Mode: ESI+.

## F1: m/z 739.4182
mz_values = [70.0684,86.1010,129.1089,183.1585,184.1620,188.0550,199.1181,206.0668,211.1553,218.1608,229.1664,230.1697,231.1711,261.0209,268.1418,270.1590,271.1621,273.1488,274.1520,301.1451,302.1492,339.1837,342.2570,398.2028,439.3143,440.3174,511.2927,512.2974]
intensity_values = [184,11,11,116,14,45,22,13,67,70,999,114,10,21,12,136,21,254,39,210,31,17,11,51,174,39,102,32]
ion = ["","","","","","","","","C10H19N4O+","","","","","","","","","C17H21O3+","","","","","","","","","C28H39N4O5+",""]
Assignment: Tentative composition C37H55N8O8+. This scan alone may not settle the call. tR 555 s.

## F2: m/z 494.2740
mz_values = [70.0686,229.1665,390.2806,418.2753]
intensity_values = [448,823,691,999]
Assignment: Tentative composition C24H41NNaO8+. This scan alone may not settle the call. tR 554 s.

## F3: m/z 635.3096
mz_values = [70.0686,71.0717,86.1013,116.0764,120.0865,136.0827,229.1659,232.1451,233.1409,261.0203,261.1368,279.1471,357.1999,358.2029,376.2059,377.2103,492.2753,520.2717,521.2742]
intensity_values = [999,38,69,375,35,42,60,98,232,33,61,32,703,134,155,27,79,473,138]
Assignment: Tentative composition C34H43N4O8+. This scan alone may not settle the call. tR 529 s.

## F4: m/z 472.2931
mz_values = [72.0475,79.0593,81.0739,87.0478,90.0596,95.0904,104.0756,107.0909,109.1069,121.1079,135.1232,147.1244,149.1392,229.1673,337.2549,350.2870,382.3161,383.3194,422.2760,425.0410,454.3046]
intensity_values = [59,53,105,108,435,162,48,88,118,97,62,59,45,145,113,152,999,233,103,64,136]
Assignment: Tentative composition C24H42NO8+. This scan alone may not settle the call. Much of the strong signal is not assigned to this ion. tR 547 s.

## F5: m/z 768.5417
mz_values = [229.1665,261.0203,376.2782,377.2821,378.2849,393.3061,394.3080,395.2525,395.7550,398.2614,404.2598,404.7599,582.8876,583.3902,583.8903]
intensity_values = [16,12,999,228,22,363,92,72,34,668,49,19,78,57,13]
ion = ["","","C27H36O+•","","","","","","","","C27H34NO2+","","","",""]
Assignment: Tentative composition C42H70N7O6+. This ion alone may not settle the call. tR 570 s.

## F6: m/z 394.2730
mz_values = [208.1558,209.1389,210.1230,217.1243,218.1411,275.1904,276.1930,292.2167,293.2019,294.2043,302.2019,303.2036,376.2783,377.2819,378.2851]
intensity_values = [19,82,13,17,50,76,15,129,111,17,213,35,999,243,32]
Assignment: Tentative composition C21H36N3O4+. This scan alone may not settle the call. Much of the strong signal is not assigned to this ion. tR 572 s.

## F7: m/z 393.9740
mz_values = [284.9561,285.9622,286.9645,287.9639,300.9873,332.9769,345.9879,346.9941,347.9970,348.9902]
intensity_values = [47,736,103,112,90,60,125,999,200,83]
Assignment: Likely inorganic or metal-containing ion. tR 558 s.

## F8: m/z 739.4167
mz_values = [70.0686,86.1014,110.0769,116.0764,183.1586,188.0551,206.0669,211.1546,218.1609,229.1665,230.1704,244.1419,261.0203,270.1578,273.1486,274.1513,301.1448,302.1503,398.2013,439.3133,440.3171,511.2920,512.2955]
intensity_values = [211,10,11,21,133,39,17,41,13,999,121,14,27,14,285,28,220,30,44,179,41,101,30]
ion = ["","","","","","","","","","","","","","","C17H21O3+","","","","C12H28N7O8+","","","",""]
Assignment: Tentative composition C37H55N8O8+. This scan alone may not settle the call. tR 552 s.

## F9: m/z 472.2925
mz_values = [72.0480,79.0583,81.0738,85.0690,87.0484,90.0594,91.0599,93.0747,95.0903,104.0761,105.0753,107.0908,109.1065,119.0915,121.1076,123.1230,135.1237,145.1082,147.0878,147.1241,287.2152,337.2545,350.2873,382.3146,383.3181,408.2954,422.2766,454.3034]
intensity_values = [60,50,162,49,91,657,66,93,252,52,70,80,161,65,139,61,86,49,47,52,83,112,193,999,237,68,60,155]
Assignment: Composition C24H42NO8+; not identified further. This scan alone may not settle the call. Much of the strong signal is not assigned to this ion. tR 550 s.

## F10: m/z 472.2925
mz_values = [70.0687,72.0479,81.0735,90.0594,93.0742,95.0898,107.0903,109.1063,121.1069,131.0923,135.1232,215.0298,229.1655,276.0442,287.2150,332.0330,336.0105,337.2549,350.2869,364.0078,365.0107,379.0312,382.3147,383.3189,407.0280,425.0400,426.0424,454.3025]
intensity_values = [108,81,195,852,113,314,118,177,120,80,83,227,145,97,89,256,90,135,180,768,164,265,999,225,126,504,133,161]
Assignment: Composition C24H42NO8+; not identified further. This scan alone may not settle the call. Much of the strong signal is not assigned to this ion. tR 564 s.

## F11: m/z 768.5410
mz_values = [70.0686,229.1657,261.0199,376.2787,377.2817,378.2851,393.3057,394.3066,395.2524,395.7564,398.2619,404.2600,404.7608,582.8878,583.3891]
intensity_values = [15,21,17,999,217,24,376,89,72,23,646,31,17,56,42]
ion = ["","","","C27H36O+•","","","","","","","C29H34O+•","","","",""]
Assignment: Tentative composition C42H70N7O6+. This ion alone may not settle the call. tR 568 s.

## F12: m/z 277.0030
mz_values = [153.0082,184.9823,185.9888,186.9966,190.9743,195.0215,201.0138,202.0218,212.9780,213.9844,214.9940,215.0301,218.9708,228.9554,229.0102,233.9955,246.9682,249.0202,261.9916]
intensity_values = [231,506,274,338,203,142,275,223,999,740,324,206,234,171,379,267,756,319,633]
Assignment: Composition C10H13O3S3+; not identified further. This scan alone may not settle the call. tR 571 s.

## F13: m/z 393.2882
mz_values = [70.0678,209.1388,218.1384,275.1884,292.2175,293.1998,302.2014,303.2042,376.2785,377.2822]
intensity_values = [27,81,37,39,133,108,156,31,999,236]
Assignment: Tentative composition C21H37N4O3+. This scan alone may not settle the call. Much of the strong signal is not assigned to this ion. tR 574 s.

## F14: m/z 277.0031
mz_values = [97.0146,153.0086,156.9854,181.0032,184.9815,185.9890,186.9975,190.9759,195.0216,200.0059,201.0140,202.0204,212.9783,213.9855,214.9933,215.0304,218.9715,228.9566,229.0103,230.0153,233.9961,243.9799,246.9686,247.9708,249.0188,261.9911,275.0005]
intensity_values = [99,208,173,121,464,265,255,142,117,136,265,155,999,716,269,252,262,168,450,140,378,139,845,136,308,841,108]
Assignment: Composition C10H13O3S3+; not identified further. This scan alone may not settle the call. Much of the strong signal is not assigned to this ion. tR 573 s.

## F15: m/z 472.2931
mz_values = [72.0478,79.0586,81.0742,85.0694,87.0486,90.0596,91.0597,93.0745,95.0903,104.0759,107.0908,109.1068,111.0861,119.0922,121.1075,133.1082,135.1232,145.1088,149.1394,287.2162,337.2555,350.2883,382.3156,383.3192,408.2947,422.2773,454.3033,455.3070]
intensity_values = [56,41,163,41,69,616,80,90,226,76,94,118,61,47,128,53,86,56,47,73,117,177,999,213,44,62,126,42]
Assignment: Tentative composition C24H42NO8+. This scan alone may not settle the call. Much of the strong signal is not assigned to this ion. tR 548 s.

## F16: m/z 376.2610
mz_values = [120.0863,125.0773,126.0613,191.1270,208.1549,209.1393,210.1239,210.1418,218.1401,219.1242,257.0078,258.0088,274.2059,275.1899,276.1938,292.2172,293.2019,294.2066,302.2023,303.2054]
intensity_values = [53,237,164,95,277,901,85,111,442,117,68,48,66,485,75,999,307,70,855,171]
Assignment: Composition C21H34N3O3+; not identified further. This scan alone may not settle the call. tR 560 s.

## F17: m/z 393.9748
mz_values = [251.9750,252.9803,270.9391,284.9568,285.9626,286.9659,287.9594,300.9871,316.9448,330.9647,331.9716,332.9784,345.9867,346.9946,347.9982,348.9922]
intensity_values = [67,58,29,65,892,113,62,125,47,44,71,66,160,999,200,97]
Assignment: Likely inorganic or metal-containing ion. tR 556 s.

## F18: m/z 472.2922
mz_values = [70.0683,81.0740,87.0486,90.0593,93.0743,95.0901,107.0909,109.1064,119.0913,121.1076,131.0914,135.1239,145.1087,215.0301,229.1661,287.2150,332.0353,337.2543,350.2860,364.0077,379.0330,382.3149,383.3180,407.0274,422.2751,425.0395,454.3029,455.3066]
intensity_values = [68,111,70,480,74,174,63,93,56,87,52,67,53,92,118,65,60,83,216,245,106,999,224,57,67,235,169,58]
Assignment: Composition C24H42NO8+; not identified further. This scan alone may not settle the call. Much of the strong signal is not assigned to this ion. tR 563 s.

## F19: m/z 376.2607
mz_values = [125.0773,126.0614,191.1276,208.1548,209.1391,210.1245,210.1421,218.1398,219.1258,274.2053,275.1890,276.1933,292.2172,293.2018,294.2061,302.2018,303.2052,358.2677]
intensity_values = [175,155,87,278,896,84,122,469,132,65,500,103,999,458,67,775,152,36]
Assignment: Composition C21H34N3O3+; not identified further. This scan alone may not settle the call. tR 562 s.

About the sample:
Sample origin: Burkholderia
Mass spectrometer: impact
Medium: LB
Extract: solid-phase extraction
Genotype: wild type
Strain: Burkholderia cenocepacia J2315
Data set: Burkholderia trimethoprim LB
Keywords: Burkholderia, Trimethoprim
MassIVE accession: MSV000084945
